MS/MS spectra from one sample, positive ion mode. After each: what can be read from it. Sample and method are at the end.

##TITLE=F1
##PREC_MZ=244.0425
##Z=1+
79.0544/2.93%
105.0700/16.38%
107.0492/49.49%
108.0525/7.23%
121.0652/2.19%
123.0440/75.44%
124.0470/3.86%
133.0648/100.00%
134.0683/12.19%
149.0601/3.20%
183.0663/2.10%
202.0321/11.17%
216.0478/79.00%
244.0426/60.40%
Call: Tentative composition C13H10NO2S+. It comes off at 4.2 min.
Assigned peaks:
  244.0426 = C13H10NO2S+ (precursor)
  216.0478 = C12H10NOS+ (CO lost)
  202.0321 = C11H8NOS+ (C2H2O lost)
  123.0440 = C7H7O2+
  107.0492 = C7H7O+

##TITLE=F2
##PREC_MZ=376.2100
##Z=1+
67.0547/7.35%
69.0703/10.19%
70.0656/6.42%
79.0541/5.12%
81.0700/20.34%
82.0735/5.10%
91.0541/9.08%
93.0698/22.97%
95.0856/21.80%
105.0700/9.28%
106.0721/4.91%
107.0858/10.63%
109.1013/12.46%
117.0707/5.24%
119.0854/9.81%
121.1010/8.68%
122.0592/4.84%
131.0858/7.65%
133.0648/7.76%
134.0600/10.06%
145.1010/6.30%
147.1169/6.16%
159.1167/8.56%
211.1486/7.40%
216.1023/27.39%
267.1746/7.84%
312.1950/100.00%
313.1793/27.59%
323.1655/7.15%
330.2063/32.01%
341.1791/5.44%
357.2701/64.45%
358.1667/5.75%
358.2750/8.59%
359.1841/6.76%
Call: Tentative composition C21H30NO5+. It comes off at 4.2 min.
Assigned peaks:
  359.1841 = C21H27O5+ (NH3 lost)
  330.2063 = C20H28NO3+ (CH2O2 lost)
  323.1655 = C21H23O3+ (2 H2O + NH3 lost)
  313.1793 = C20H25O3+ (CH5NO2 lost)
  312.1950 = C20H26NO2+ (CH2O2 + H2O lost)
  267.1746 = C19H23O+
  216.1023 = C13H14NO2+
  211.1486 = C16H19+
  159.1167 = C12H15+
  147.1169 = C11H15+
  145.1010 = C11H13+
  134.0600 = C8H8NO+
  133.0648 = C9H9O+
  131.0858 = C10H11+
  122.0592 = C7H8NO+
  121.1010 = C9H13+
  119.0854 = C9H11+
  117.0707 = C9H9+
  109.1013 = C8H13+
  107.0858 = C8H11+
  105.0700 = C8H9+
  95.0856 = C7H11+
  93.0698 = C7H9+
  91.0541 = C7H7+
  81.0700 = C6H9+
  79.0541 = C6H7+
  70.0656 = C4H8N+
  69.0703 = C5H9+
  67.0547 = C5H7+

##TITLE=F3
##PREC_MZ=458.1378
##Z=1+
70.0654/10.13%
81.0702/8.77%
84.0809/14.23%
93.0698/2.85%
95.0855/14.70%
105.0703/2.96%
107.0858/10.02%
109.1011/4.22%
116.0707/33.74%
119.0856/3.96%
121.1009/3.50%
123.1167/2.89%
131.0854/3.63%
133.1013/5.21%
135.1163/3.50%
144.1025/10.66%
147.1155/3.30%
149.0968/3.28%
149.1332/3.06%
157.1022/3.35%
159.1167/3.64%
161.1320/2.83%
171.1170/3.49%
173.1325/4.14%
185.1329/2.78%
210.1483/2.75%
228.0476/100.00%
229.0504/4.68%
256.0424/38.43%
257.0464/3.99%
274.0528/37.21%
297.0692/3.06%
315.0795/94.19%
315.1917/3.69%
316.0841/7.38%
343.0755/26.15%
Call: Formula candidates: C22H24N3O6S+ 0.72. If right, neutral C22H23N3O6S, [M+H]+. If C22H24N3O6S+: assigned ions: 343.0755 C17H15N2O4S+, 315.0795 C16H15N2O3S+, 274.0528 C14H12NO3S+, 256.0424 C14H10NO2S+, 228.0476 C13H10NOS+, 173.1325 C13H17+, 144.1025 C7H14NO2+, 133.1013 C10H13+, 116.0707 C5H10NO2+, 109.1011 C8H13+, 107.0858 C8H11+, 95.0855 C7H11+, 84.0809 C5H10N+, 81.0702 C6H9+, 70.0654 C4H8N+. It comes off at 4.2 min.

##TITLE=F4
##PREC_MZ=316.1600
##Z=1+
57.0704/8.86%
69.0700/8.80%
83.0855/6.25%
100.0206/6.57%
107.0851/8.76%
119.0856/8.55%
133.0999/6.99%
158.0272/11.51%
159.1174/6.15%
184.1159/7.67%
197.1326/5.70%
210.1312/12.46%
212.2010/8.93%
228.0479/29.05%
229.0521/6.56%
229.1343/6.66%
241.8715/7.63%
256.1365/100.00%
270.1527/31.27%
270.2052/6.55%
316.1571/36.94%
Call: Tentative composition C15H26NO4S+. It comes off at 4.3 min.
Assigned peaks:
  316.1571 = C15H26NO4S+ (precursor)
  270.1527 = C14H24NO2S+ (CH2O2 lost)
  256.1365 = C13H22NO2S+ (C2H4O2 lost)
  212.2010 = C13H26NO+
  210.1312 = C12H20NS+
  184.1159 = C10H18NS+
  159.1174 = C12H15+
  158.0272 = C6H8NO2S+
  119.0856 = C9H11+
  107.0851 = C8H11+
  83.0855 = C6H11+
  69.0700 = C5H9+
  57.0704 = C4H9+

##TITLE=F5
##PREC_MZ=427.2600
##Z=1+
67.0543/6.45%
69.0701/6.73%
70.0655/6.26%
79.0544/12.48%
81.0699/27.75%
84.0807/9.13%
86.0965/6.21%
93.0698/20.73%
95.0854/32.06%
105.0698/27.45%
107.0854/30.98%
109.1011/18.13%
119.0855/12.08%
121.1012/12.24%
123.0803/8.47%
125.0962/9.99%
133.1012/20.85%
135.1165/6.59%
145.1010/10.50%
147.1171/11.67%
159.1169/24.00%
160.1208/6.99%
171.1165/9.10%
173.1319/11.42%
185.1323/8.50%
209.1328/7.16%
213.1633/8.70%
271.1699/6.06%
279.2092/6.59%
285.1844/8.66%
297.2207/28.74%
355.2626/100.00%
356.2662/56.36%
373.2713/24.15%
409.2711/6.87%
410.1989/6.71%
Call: Low-mass fragments fit 173.1319 C13H17+, 171.1165 C13H15+, 159.1169 C12H15+, 147.1171 C11H15+, 145.1010 C11H13+, 135.1165 C10H15+, 133.1012 C10H13+, 125.0962 C8H13O+, 123.0803 C8H11O+, 121.1012 C9H13+, 119.0855 C9H11+, 109.1011 C8H13+, 107.0854 C8H11+, 105.0698 C8H9+, 95.0854 C7H11+, 93.0698 C7H9+, 86.0965 C5H12N+, 84.0807 C5H10N+, 81.0699 C6H9+, 79.0544 C6H7+, 70.0655 C4H8N+, 69.0701 C5H9+, 67.0543 C5H7+. It comes off at 4.3 min.

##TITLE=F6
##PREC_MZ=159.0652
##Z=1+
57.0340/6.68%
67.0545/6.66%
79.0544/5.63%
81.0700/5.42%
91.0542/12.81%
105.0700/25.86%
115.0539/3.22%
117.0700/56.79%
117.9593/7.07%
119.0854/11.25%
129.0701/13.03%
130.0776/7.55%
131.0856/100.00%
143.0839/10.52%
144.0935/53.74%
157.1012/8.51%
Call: Tentative composition C7H11O4+. A better scan would help confirm this. It comes off at 4.3 min.

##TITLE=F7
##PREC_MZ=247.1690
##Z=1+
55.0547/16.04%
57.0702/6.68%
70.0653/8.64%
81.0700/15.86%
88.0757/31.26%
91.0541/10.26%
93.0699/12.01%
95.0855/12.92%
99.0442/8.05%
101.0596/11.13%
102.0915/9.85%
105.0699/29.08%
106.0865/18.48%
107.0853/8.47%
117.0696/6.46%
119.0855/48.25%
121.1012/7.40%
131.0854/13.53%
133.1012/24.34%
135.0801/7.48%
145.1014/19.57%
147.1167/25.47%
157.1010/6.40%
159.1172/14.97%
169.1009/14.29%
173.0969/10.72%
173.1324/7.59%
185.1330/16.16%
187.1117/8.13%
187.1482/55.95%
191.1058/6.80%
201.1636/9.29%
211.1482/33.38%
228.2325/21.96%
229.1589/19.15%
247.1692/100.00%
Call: Neutral losses: H2O to 229.1589, 2 H2O to 211.1482, CH2O2 to 201.1636, C2H4O2 to 187.1482. Low-mass fragments fit 173.1324 C13H17+, 159.1172 C12H15+, 157.1010 C12H13+, 147.1167 C11H15+, 145.1014 C11H13+, 133.1012 C10H13+, 131.0854 C10H11+, 121.1012 C9H13+, 119.0855 C9H11+, 117.0696 C9H9+, 107.0853 C8H11+, 105.0699 C8H9+, 101.0596 C5H9O2+, 99.0442 C5H7O2+, 95.0855 C7H11+, 93.0699 C7H9+, 91.0541 C7H7+, 81.0700 C6H9+, 70.0653 C4H8N+, 57.0702 C4H9+, 55.0547 C4H7+. It comes off at 4.3 min.

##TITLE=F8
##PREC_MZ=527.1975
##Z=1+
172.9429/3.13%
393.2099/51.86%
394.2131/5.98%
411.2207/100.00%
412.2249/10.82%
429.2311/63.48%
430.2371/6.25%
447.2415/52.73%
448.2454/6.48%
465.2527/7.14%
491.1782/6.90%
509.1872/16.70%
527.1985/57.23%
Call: Neutral losses: H2O to 509.1872, SO3 to 447.2415. Formula candidates: C25H36ClN2O6S+ 0.12. It comes off at 4.3 min.

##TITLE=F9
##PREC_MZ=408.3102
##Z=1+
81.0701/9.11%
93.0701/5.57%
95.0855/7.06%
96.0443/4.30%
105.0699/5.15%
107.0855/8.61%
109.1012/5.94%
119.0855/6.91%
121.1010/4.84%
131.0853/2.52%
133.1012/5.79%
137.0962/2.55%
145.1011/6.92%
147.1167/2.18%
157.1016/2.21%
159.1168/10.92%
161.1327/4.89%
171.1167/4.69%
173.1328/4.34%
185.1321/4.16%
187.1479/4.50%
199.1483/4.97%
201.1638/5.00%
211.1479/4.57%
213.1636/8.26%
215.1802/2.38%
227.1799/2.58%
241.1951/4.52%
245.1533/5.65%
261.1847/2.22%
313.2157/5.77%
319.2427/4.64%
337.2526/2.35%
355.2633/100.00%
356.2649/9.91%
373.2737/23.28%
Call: [M+NH4]+ of C24H38O4; a weak lead is 7alpha-hydroxy-3-oxo-5beta-cholan-24-oate, CC(CCC(=O)O)C1CCC2C3C(O)CC4CC(=O)CCC4(C)C3CCC12C or something close to it. It comes off at 4.3 min.
Assigned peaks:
  373.2737 = C24H37O3+ (H2O + NH3 lost)
  355.2633 = C24H35O2+ (2 H2O + NH3 lost)
  319.2427 = C24H31+ (H11NO4 lost)
  313.2157 = C21H29O2+ (C3H13NO2 lost)
  213.1636 = C16H21+
  211.1479 = C16H19+
  201.1638 = C15H21+
  199.1483 = C15H19+
  187.1479 = C14H19+
  185.1321 = C14H17+
  173.1328 = C13H17+
  171.1167 = C13H15+
  161.1327 = C12H17+
  159.1168 = C12H15+
  145.1011 = C11H13+
  133.1012 = C10H13+
  121.1010 = C9H13+
  119.0855 = C9H11+
  109.1012 = C8H13+
  107.0855 = C8H11+
  105.0699 = C8H9+
  95.0855 = C7H11+
  93.0701 = C7H9+
  81.0701 = C6H9+
Chance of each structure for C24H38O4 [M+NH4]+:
  Apocholic acid, CC(CCC(=O)O)C1CCC2=C3CCC4CC(O)CCC4(C)C3CC(O)C21C (30%)
  7alpha-hydroxy-3-oxo-5beta-cholan-24-oate, CC(CCC(=O)O)C1CCC2C3C(O)CC4CC(=O)CCC4(C)C3CCC12C (12%)
  other (58%)

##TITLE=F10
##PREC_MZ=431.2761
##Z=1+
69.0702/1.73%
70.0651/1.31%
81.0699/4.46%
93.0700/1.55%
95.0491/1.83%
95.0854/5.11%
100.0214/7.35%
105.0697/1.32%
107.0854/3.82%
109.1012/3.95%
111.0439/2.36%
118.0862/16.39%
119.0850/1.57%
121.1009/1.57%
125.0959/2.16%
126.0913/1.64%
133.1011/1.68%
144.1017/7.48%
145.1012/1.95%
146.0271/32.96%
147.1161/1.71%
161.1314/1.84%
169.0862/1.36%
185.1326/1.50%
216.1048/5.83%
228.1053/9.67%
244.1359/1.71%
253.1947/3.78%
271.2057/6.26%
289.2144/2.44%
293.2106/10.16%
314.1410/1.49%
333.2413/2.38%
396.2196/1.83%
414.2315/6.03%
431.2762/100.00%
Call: Tentative composition C24H40NaO5+. A better scan would help confirm this. It comes off at 4.3 min.

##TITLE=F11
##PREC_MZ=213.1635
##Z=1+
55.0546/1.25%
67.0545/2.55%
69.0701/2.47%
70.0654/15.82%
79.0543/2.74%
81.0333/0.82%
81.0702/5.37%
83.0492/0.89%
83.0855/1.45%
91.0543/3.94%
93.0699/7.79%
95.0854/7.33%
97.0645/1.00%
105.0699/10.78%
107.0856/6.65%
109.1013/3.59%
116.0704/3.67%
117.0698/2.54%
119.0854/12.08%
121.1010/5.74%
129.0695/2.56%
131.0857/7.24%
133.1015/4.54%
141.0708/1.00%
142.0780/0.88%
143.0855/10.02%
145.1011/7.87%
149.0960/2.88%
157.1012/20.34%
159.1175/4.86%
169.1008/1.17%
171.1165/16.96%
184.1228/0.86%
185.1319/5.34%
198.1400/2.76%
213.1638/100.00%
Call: Neutral losses: C2H4 to 185.1319, C3H6 to 171.1165, C4H8 to 157.1012, C5H8 to 145.1011. Low-mass fragments fit 171.1165 C13H15+, 169.1008 C13H13+, 159.1175 C12H15+, 157.1012 C12H13+, 145.1011 C11H13+, 143.0855 C11H11+, 133.1015 C10H13+, 131.0857 C10H11+, 129.0695 C10H9+, 121.1010 C9H13+, 119.0854 C9H11+, 117.0698 C9H9+, 109.1013 C8H13+, 107.0856 C8H11+, 105.0699 C8H9+, 95.0854 C7H11+, 93.0699 C7H9+, 91.0543 C7H7+, 83.0855 C6H11+, 81.0702 C6H9+, 79.0543 C6H7+, 69.0701 C5H9+, 67.0545 C5H7+, 55.0546 C4H7+. It comes off at 4.3 min.

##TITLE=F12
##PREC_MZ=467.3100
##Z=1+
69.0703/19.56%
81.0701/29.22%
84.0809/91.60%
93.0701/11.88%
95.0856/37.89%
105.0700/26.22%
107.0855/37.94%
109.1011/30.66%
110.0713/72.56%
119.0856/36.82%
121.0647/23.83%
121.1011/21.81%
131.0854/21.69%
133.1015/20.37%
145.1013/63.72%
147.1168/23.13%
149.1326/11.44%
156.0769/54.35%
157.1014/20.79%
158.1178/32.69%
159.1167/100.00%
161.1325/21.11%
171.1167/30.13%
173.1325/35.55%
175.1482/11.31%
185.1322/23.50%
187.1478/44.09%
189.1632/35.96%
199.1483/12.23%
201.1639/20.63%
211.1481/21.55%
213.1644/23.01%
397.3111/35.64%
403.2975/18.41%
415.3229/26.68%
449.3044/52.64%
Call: Low-mass fragments fit 173.1325 C13H17+, 171.1167 C13H15+, 161.1325 C12H17+, 159.1167 C12H15+, 158.1178 C8H16NO2+, 157.1014 C12H13+, 156.0769 C6H10N3O2+, 149.1326 C11H17+, 147.1168 C11H15+, 145.1013 C11H13+, 133.1015 C10H13+, 131.0854 C10H11+, 121.1011 C9H13+, 121.0647 C8H9O+, 119.0856 C9H11+, 110.0713 C5H8N3+, 109.1011 C8H13+, 107.0855 C8H11+, 105.0700 C8H9+, 95.0856 C7H11+, 93.0701 C7H9+, 84.0809 C5H10N+, 81.0701 C6H9+, 69.0703 C5H9+. It comes off at 4.3 min.

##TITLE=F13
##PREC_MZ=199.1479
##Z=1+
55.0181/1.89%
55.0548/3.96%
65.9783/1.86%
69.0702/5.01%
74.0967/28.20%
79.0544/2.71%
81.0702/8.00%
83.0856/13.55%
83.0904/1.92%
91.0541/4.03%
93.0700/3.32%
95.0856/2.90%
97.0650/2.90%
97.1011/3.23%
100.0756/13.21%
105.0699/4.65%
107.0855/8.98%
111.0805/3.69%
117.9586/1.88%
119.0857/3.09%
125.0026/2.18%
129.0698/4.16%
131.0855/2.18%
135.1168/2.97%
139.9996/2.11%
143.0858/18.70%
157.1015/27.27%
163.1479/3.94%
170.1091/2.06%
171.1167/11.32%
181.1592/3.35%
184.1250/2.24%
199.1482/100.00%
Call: Tentative composition C15H19+. It comes off at 4.3 min.
Assigned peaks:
  199.1482 = C15H19+ (precursor)
  171.1167 = C13H15+ (C2H4 lost)
  157.1015 = C12H13+ (C3H6 lost)
  143.0858 = C11H11+ (C4H8 lost)
  135.1168 = C10H15+ (C5H4 lost)
  131.0855 = C10H11+ (C5H8 lost)
  129.0698 = C10H9+ (C5H10 lost)
  119.0857 = C9H11+ (C6H8 lost)
  107.0855 = C8H11+ (C7H8 lost)
  105.0699 = C8H9+ (C7H10 lost)
  97.1011 = C7H13+
  95.0856 = C7H11+
  93.0700 = C7H9+
  91.0541 = C7H7+
  83.0856 = C6H11+
  81.0702 = C6H9+
  79.0544 = C6H7+
  69.0702 = C5H9+
  55.0548 = C4H7+

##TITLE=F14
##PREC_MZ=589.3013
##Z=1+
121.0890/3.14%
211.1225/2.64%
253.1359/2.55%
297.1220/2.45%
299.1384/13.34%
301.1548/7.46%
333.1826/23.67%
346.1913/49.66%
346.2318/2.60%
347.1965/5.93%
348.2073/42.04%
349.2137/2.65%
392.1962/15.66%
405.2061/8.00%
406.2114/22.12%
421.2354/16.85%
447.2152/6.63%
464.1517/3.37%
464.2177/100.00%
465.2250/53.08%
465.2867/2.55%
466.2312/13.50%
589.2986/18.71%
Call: C33H41N4O6+; most likely C33H40N4O6 as [M+H]+. No structure assigned. It comes off at 4.4 min.
Assigned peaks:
  589.2986 = C33H41N4O6+ (precursor)
  465.2250 = C26H31N3O5+•
  464.2177 = C26H30N3O5+
  421.2354 = C25H31N3O3+•
  406.2114 = C24H28N3O3+
  405.2061 = C26H29O4+
  392.1962 = C23H26N3O3+
  348.2073 = C22H26N3O+
  346.1913 = C22H24N3O+
  333.1826 = C21H23N3O+•
  301.1548 = C17H21N2O3+
  299.1384 = C17H19N2O3+
Chance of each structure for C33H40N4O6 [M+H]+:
  CC=C1C(=CC2=NC(=Cc3[nH]c(CC4NC(=O)C(CC)=C4C)c(C)c3CCC(=O)O)C(CCC(=O)O)=C2C)NC(=O)C1C (in silico) (10%)
  other (90%)

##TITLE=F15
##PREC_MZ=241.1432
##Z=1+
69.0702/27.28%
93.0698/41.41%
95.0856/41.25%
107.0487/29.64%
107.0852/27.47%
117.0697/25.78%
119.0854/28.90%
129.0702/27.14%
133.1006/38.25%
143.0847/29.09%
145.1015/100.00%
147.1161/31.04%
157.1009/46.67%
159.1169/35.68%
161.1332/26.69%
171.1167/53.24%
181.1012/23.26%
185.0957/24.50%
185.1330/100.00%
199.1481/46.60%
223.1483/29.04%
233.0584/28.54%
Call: Tentative composition C13H21O4+. It comes off at 4.4 min.
Assigned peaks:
  161.1332 = C12H17+ (CH4O4 lost)
  159.1169 = C12H15+ (CH6O4 lost)
  157.1009 = C12H13+ (CH8O4 lost)
  147.1161 = C11H15+ (C2H6O4 lost)
  145.1015 = C11H13+ (C2H8O4 lost)
  143.0847 = C11H11+ (C2H10O4 lost)
  133.1006 = C10H13+
  129.0702 = C10H9+
  119.0854 = C9H11+
  117.0697 = C9H9+
  107.0852 = C8H11+
  107.0487 = C7H7O+
  95.0856 = C7H11+
  93.0698 = C7H9+
  69.0702 = C5H9+

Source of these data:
Source: Mus musculus
Mass spectrometer: Q Exactive
Latitude and longitude as deposited: 42.06 N, 87.67 W
Strain: C57BL/6N
Time: pre sleep deprivation
Material: stool
Treatment: BBS (control)
Sleep: sleep deprivation
Extract: methanol-water (1:1)
Method: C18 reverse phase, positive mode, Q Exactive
Data set: ONR Primary - Stool
